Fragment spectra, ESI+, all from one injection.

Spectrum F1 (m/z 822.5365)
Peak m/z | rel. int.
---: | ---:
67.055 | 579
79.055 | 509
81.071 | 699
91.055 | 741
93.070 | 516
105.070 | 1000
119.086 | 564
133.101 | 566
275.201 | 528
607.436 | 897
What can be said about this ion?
By mass alone: 133.101 C10H13+, 119.086 C9H11+, 105.070 C8H9+, 93.070 C7H9+, 91.055 C7H7+. Commonly read as 91.055 (benzyl or tropylium), though other structures fit. CE 27.5.

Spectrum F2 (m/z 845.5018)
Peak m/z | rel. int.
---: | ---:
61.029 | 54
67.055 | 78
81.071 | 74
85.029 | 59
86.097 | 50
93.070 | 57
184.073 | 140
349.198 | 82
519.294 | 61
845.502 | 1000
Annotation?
By mass alone: 93.070 C7H9+, 86.097 C5H12N+, 85.029 C4H5O2+, 81.071 C6H9+. CE 27.5.

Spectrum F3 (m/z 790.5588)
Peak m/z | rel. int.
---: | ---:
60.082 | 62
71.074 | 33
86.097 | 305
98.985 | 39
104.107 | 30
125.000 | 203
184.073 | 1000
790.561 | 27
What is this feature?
Tentatively the lipid PC 34:2;O2 (C42H80NO10P, [M+H]+). Confidence 0.64. CE 27.5.
Peaks: 60.082 C3H10N+; 86.097 C5H12N+; 125.000 C2H6O4P+; 184.073 C5H15NO4P+; 790.561 C42H81NO10P+ (precursor)

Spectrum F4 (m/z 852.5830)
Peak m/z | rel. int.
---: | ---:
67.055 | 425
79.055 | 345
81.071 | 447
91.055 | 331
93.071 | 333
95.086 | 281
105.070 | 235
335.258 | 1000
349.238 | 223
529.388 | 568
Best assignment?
By mass alone: 105.070 C8H9+, 95.086 C7H11+, 93.071 C7H9+, 91.055 C7H7+. Commonly read as 91.055 (benzyl or tropylium), though other structures fit. CE 27.5.

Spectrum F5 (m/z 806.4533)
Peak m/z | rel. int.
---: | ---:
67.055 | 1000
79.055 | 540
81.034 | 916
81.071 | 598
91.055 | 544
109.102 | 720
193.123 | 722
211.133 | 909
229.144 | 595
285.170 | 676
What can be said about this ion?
Best ion formula, uncertain: C39H68NO16+. Confidence 0.77. CE 27.5.
Peaks: 67.055 C5H7+; 79.055 C6H7+; 81.034 C5H5O+; 81.071 C6H9+; 91.055 C7H7+; 109.102 C8H13+; 193.123 C12H17O2+; 211.133 C12H19O3+; 229.144 C12H21O4+; 285.170 C15H25O5+

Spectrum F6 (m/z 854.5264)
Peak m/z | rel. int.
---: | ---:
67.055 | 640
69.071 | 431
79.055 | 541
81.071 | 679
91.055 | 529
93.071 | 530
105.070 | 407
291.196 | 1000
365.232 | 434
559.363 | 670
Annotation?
By mass alone: 105.070 C8H9+, 93.071 C7H9+, 91.055 C7H7+, 81.071 C6H9+. Commonly read as 91.055 (benzyl or tropylium), though other structures fit. CE 27.5.

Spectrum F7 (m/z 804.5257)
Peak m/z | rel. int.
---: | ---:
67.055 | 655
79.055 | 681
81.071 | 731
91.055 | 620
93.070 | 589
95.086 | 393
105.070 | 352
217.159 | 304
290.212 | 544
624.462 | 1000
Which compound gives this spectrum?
Neutral losses: C6H12O6 to 624.462. By mass alone: 105.070 C8H9+, 95.086 C7H11+, 93.070 C7H9+, 91.055 C7H7+, 81.071 C6H9+, 79.055 C6H7+. Commonly read as 91.055 (benzyl or tropylium), though other structures fit. CE 27.5.

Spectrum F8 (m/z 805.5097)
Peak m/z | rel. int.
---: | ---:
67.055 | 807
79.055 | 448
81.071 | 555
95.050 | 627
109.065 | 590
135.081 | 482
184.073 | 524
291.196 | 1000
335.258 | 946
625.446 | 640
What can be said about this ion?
Neutral losses: C6H12O6 to 625.446. By mass alone: 135.081 C9H11O+, 109.065 C7H9O+, 95.050 C6H7O+, 81.071 C6H9+. CE 27.5.

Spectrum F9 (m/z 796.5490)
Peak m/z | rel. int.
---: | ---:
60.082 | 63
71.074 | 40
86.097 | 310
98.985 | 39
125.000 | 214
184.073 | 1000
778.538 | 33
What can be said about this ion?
Ion C44H79NO9P+, likely [M+H]+ of C44H78NO9P; structure open. Confidence 0.81. CE 27.5.
Peaks: 60.082 C3H10N+; 86.097 C5H12N+; 125.000 C2H6O4P+; 184.073 C5H15NO4P+

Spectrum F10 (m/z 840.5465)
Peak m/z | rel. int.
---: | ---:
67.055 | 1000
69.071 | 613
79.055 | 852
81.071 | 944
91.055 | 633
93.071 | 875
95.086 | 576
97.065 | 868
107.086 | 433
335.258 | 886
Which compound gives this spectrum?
By mass alone: 107.086 C8H11+, 97.065 C6H9O+, 95.086 C7H11+, 93.071 C7H9+, 91.055 C7H7+. Commonly read as 91.055 (benzyl or tropylium), though other structures fit. CE 27.5.

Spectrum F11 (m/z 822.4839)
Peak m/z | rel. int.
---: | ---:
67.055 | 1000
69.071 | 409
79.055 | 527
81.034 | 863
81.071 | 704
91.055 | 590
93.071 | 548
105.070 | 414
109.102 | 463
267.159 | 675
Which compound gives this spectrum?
By mass alone: 109.102 C8H13+, 105.070 C8H9+, 93.071 C7H9+, 91.055 C7H7+, 81.071 C6H9+. Commonly read as 91.055 (benzyl or tropylium), though other structures fit. CE 27.5.

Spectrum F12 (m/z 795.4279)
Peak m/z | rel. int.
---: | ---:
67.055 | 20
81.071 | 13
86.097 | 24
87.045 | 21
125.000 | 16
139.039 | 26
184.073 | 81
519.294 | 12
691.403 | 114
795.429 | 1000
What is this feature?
By mass alone: 139.039 C7H7O3+, 87.045 C4H7O2+, 86.097 C5H12N+, 81.071 C6H9+. CE 27.5.

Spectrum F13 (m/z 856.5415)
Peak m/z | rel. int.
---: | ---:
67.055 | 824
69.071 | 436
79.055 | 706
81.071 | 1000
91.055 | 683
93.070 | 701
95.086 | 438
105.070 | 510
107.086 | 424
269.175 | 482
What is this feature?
By mass alone: 107.086 C8H11+, 105.070 C8H9+, 95.086 C7H11+, 93.070 C7H9+, 91.055 C7H7+, 81.071 C6H9+. Commonly read as 91.055 (benzyl or tropylium), though other structures fit. CE 27.5.

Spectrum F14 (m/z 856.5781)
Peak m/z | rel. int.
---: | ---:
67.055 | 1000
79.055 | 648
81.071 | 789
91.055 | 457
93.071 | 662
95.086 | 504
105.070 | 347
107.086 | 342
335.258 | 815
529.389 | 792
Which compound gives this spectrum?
By mass alone: 107.086 C8H11+, 105.070 C8H9+, 95.086 C7H11+, 93.071 C7H9+, 91.055 C7H7+, 81.071 C6H9+, 79.055 C6H7+. Commonly read as 91.055 (benzyl or tropylium), though other structures fit. CE 27.5.

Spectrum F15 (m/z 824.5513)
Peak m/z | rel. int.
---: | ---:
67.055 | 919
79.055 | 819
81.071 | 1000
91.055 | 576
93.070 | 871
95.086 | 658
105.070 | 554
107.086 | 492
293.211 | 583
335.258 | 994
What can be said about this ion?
By mass alone: 107.086 C8H11+, 105.070 C8H9+, 95.086 C7H11+, 93.070 C7H9+, 91.055 C7H7+, 81.071 C6H9+, 79.055 C6H7+. Commonly read as 91.055 (benzyl or tropylium), though other structures fit. CE 27.5.

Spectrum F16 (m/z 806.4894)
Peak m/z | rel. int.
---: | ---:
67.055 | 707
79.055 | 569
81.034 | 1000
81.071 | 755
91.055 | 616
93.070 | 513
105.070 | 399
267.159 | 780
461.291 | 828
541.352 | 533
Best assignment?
By mass alone: 105.070 C8H9+, 93.070 C7H9+, 91.055 C7H7+. Commonly read as 91.055 (benzyl or tropylium), though other structures fit. CE 27.5.

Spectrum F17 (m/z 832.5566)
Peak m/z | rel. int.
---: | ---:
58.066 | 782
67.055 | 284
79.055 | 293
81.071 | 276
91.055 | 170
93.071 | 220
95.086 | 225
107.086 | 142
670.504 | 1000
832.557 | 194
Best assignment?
Neutral losses: C6H10O5 to 670.504. By mass alone: 107.086 C8H11+, 95.086 C7H11+, 93.071 C7H9+, 91.055 C7H7+. Commonly read as 91.055 (benzyl or tropylium), though other structures fit. CE 27.5.

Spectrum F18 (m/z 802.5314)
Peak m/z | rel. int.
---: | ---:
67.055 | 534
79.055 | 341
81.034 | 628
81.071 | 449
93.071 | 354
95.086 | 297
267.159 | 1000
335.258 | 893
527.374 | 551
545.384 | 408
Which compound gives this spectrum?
By mass alone: 95.086 C7H11+, 93.071 C7H9+. CE 27.5.

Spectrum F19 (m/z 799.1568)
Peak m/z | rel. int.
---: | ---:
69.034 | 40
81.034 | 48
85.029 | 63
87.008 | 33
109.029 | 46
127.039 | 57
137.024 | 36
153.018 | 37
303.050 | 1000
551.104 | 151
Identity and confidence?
Composition C33H35O23+; not identified further. Confidence 0.97. CE 27.5.
Peaks: 69.034 C4H5O+; 81.034 C5H5O+; 85.029 C4H5O2+; 109.029 C6H5O2+; 127.039 C6H7O3+; 303.050 C15H11O7+; 551.104 C24H23O15+
Structure candidates, most likely first: Delphinidin 3-(6''-malonylglucoside)-5-malonylglucoside, O=C(O)CC(=O)OCC1OC(Oc2cc3c(OC4OC(COC(=O)CC(=O)O)C(O)C(O)C4O)cc(O)cc3[o+]c2-c2cc(O)c(O)c(O)c2)C(O)C(O)C1O as [M+H]+: 0.21; O=C(O)CC(=O)OCC1OC(Oc2cc(O)c3c(=O)c(OC4OC(COC(=O)CC(=O)O)C(O)C(O)C4O)c(-c4ccc(O)c(O)c4)oc3c2)C(O)C(O)C1O as [M+H]+ (in silico): 0.09; other: 0.70

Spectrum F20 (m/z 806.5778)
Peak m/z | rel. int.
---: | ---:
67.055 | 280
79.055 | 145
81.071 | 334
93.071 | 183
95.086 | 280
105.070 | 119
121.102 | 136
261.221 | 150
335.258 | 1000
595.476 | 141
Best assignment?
By mass alone: 121.102 C9H13+, 105.070 C8H9+, 95.086 C7H11+, 93.071 C7H9+, 79.055 C6H7+. CE 27.5.

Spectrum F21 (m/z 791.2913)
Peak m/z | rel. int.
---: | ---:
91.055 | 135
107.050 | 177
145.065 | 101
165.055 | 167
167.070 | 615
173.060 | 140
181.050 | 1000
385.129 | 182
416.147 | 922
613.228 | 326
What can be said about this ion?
Best ion formula, uncertain: C42H47O15+. Confidence 0.74. CE 27.5.
Peaks: 91.055 C7H7+; 107.050 C7H7O+; 145.065 C10H9O+; 165.055 C9H9O3+; 167.070 C9H11O3+; 173.060 C11H9O2+; 181.050 C9H9O4+; 385.129 C21H21O7+; 416.147 C22H24O8+•; 613.228 C32H37O12+

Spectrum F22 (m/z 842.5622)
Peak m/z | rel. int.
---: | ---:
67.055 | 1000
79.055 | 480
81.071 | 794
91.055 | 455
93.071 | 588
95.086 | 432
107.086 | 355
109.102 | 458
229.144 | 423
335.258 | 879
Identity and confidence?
By mass alone: 109.102 C8H13+, 107.086 C8H11+, 95.086 C7H11+, 93.071 C7H9+, 91.055 C7H7+. Commonly read as 91.055 (benzyl or tropylium), though other structures fit. CE 27.5.

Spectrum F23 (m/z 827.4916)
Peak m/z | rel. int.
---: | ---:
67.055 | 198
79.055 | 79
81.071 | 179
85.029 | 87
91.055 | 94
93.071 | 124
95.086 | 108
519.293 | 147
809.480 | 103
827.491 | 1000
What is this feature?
By mass alone: 95.086 C7H11+, 93.071 C7H9+, 91.055 C7H7+, 85.029 C4H5O2+, 79.055 C6H7+. Commonly read as 91.055 (benzyl or tropylium), though other structures fit. CE 27.5.

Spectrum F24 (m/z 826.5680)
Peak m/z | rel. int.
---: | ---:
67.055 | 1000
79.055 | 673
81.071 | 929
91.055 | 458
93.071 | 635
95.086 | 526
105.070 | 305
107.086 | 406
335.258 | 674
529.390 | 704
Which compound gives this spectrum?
By mass alone: 107.086 C8H11+, 105.070 C8H9+, 95.086 C7H11+, 93.071 C7H9+, 91.055 C7H7+, 81.071 C6H9+, 79.055 C6H7+. Commonly read as 91.055 (benzyl or tropylium), though other structures fit. CE 27.5.

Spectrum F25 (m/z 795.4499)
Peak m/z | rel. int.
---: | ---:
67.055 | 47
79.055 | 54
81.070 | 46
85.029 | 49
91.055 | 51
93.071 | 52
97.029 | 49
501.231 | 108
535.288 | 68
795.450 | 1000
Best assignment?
By mass alone: 97.029 C5H5O2+, 93.071 C7H9+, 91.055 C7H7+, 85.029 C4H5O2+, 81.070 C6H9+. Commonly read as 91.055 (benzyl or tropylium), though other structures fit. CE 27.5.

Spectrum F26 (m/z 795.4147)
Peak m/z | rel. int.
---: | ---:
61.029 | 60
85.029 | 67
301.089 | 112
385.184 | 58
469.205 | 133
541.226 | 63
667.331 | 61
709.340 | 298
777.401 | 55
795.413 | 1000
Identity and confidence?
Ion C39H64NaO15+, likely [M+Na]+ of C39H64O15; structure open. Confidence 0.75. CE 27.5.
Peaks: 61.029 C2H5O2+; 85.029 C4H5O2+; 301.089 C11H18NaO8+; 385.184 C17H30NaO8+; 469.205 C21H34NaO10+; 541.226 C24H38NaO12+; 709.340 C34H54NaO14+ (loss of C5H10O); 795.413 C39H64NaO15+ (precursor)

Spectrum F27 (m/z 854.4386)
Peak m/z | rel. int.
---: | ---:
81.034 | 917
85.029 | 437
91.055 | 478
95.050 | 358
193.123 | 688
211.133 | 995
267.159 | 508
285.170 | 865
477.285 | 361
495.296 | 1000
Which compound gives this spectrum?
Best ion formula, uncertain: C39H68NO19+. Confidence 0.63. CE 27.5.
Peaks: 81.034 C5H5O+; 85.029 C4H5O2+; 91.055 C7H7+; 95.050 C6H7O+; 193.123 C12H17O2+; 211.133 C12H19O3+; 267.159 C15H23O4+; 285.170 C15H25O5+; 477.285 C27H41O7+; 495.296 C27H43O8+

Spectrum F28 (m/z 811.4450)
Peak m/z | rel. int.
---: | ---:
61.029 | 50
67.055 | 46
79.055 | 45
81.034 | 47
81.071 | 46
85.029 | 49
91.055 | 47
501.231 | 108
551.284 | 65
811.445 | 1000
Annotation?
Best ion formula, uncertain: C40H68NaO15+. Confidence 0.56. CE 27.5.
Peaks: 61.029 C2H5O2+; 67.055 C5H7+; 79.055 C6H7+; 81.034 C5H5O+; 81.071 C6H9+; 85.029 C4H5O2+; 91.055 C7H7+; 501.231 C22H38NaO11+; 551.284 C27H44NaO10+; 811.445 C40H68NaO15+ (precursor)

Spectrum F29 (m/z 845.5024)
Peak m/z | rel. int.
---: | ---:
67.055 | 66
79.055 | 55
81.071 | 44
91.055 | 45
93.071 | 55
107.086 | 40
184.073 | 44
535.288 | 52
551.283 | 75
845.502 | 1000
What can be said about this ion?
By mass alone: 107.086 C8H11+, 93.071 C7H9+, 91.055 C7H7+, 81.071 C6H9+. Commonly read as 91.055 (benzyl or tropylium), though other structures fit. CE 27.5.

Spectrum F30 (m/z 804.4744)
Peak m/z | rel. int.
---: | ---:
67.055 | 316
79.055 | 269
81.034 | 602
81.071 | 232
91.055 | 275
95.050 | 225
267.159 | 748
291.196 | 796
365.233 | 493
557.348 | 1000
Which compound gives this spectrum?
By mass alone: 95.050 C6H7O+, 91.055 C7H7+, 81.071 C6H9+. Commonly read as 91.055 (benzyl or tropylium), though other structures fit. CE 27.5.

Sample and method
Source given for the study: Rosa multiflora
Mass spectrometer: Q Exactive
Title: Reference metabolome of Rosa multiflora, several tissues, redundant spectra removed
